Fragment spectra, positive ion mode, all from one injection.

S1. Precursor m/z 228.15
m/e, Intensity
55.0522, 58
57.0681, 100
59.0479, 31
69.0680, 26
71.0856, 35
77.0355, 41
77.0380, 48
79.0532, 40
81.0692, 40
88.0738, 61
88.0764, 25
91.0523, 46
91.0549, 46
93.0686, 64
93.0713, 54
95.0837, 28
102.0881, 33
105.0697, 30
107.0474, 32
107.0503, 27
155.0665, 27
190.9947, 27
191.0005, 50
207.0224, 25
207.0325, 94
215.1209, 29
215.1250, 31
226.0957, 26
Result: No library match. No confident formula. Small ions: 105.0697 C8H9+, 71.0856 C5H11+. Elutes at 18.2 min.

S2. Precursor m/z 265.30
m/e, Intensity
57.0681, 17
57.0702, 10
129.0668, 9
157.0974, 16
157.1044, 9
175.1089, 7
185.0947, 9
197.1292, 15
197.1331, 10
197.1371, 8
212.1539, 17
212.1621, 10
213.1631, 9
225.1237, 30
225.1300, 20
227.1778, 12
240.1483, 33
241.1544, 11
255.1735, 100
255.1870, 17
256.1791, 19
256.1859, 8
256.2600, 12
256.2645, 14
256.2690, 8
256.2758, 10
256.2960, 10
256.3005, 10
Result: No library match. No confident formula. Small ions: 57.0702 C4H9+. Elutes at 18.2 min.

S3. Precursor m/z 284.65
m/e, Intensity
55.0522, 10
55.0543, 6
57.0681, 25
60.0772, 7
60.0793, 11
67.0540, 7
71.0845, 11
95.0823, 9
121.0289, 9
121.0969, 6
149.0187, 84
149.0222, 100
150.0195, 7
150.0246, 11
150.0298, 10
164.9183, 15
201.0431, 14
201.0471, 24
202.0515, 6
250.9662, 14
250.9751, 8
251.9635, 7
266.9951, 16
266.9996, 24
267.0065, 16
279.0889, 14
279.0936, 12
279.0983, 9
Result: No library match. No confident formula. Small ions: 67.0540 C5H7+, 55.0543 C4H7+. Elutes at 18.2 min.

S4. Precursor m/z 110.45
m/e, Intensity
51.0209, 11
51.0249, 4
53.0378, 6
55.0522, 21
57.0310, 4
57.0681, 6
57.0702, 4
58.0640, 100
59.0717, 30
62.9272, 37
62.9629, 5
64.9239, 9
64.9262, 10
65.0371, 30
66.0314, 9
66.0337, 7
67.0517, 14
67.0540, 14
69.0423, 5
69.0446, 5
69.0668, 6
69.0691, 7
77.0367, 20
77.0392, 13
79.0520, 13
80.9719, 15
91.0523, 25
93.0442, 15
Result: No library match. No confident formula. Elutes at 18.2 min.

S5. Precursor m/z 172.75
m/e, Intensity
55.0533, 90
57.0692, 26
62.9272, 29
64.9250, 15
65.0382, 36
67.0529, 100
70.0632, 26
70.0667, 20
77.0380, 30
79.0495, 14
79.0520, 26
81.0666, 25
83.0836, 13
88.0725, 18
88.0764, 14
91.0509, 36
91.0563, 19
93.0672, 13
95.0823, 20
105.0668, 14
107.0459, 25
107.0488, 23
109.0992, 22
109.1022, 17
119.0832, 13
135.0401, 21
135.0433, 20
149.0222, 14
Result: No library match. No confident formula. Elutes at 18.2 min.

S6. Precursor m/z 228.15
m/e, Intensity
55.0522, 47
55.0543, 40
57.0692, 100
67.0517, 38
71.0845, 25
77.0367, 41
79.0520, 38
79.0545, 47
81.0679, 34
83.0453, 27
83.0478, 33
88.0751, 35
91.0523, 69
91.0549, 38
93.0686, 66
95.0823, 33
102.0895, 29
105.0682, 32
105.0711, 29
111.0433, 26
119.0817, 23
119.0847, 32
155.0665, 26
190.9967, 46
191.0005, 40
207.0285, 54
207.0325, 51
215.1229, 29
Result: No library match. No confident formula. Small ions: 79.0545 C6H7+, 55.0543 C4H7+. Elutes at 18.2 min.

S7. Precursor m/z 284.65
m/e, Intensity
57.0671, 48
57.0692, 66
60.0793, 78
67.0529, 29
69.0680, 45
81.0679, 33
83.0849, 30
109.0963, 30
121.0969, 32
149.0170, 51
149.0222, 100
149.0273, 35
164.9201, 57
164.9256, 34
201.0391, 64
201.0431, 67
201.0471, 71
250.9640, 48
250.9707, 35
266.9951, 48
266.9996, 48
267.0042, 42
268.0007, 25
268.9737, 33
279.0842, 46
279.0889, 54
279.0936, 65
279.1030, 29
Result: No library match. No confident formula. Elutes at 18.3 min.

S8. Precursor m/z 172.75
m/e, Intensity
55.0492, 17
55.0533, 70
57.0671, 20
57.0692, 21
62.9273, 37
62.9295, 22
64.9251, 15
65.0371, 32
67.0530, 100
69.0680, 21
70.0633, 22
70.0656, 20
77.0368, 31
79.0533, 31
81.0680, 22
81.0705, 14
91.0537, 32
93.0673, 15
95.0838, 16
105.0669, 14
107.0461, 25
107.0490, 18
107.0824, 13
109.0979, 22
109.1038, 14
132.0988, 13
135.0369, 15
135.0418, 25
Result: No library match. No confident formula. Elutes at 18.3 min.

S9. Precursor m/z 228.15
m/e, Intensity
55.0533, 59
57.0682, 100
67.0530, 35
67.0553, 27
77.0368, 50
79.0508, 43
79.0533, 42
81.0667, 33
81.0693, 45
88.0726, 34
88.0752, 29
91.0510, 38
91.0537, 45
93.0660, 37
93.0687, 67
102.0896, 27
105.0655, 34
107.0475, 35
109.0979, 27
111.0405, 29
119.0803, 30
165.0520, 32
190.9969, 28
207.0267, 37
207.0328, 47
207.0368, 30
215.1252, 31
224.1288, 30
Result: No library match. No confident formula. Elutes at 18.3 min.

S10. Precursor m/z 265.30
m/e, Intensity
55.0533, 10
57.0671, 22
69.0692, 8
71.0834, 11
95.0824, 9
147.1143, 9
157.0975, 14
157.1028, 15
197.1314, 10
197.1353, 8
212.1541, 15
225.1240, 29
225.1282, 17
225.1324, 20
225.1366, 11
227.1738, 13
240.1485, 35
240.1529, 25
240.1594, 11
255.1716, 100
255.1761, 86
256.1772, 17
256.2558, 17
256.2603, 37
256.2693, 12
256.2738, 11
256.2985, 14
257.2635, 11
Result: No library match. No confident formula. Elutes at 18.3 min.

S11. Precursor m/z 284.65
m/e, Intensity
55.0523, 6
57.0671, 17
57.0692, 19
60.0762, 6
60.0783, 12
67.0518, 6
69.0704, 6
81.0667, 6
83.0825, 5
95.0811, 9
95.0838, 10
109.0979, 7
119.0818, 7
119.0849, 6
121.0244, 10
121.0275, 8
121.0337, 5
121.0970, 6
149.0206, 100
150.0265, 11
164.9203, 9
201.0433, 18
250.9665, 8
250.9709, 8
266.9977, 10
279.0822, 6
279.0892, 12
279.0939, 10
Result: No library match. No confident formula. Small ions: 69.0704 C5H9+. Elutes at 18.3 min.

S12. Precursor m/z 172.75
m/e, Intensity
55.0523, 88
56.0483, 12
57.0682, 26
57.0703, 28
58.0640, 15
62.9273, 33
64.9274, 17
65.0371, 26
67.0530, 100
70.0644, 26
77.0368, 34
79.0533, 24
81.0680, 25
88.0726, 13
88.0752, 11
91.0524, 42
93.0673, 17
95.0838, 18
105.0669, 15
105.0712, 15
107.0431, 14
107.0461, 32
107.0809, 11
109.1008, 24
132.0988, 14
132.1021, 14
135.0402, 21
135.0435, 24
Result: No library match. No confident formula. Elutes at 18.3 min.

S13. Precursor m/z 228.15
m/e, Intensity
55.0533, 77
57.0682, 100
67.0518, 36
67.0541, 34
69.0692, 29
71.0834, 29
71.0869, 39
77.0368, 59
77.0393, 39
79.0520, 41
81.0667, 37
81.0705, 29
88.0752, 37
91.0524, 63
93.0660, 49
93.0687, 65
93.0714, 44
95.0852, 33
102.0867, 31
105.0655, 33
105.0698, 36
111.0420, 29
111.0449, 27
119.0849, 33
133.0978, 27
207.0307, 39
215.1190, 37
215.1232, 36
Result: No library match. No confident formula. Small ions: 105.0698 C8H9+, 95.0852 C7H11+, 67.0541 C5H7+. Elutes at 18.3 min.

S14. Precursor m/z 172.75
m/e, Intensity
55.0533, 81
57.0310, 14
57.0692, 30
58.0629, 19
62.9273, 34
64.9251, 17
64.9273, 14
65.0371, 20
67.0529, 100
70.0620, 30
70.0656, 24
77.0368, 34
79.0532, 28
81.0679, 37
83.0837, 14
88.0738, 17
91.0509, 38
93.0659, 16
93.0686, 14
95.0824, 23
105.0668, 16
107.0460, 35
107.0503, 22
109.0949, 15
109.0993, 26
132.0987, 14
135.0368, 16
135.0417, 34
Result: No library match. No confident formula. Elutes at 18.3 min.

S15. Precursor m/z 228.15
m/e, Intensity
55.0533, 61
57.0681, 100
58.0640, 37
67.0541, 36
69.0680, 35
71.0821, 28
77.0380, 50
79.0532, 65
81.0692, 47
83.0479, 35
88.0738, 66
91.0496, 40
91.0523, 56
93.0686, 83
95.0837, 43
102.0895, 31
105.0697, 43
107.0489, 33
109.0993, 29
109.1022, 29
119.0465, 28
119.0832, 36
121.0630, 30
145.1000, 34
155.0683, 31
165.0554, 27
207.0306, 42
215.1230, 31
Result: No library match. No confident formula. Small ions: 105.0697 C8H9+, 67.0541 C5H7+. Elutes at 18.3 min.

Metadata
Source given for the study: Water
Preparation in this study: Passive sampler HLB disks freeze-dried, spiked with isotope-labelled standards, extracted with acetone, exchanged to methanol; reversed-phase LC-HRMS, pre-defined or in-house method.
Material: drinking water passive sampler extract
Method: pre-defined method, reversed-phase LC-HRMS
